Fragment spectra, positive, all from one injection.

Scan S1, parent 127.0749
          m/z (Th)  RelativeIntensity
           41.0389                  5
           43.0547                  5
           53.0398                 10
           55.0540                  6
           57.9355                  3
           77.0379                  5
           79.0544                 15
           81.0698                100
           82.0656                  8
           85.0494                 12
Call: C7H11O2+; most likely C7H10O2 as [M+H]+. No structure assigned. Confidence 0.89. RT 2403 s.
Peaks:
  41.0389 C3H5+ loss of C4H6O2
  43.0547 C3H7+ loss of C4H4O2
  55.0540 C4H7+ loss of C3H4O2
  77.0379 C6H5+ loss of CH6O2
  79.0544 C6H7+ loss of CH4O2
  81.0698 C6H9+ loss of CH2O2

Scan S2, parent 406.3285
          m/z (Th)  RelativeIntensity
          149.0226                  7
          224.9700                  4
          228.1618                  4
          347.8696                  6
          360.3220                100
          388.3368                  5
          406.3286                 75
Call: Losses from the precursor: CH2O2 to 360.3220. Tentative formulas, best first: C20H44N3O5+ 0.21. RT 2388 s.

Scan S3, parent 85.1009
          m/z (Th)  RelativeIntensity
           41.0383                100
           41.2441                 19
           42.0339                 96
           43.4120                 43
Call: Ion formula C6H13+; adduct and structure open. Much of the strong signal is not assigned to this ion. RT 2398 s.

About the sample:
Organism: Homo sapiens
Instrument: 6545 Q-TOF LC/MS
Sample: blank injection
Study design: The study tests how chromatographic conditions affect compound identification in untargeted metabolomics of human samples. HILIC and reversed-phase LC were compared while varying injection volume, sample dilution, gradient length and iterative acquisition.
Dataset: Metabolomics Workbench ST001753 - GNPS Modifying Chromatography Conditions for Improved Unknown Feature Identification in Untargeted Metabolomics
Keywords: GNPS
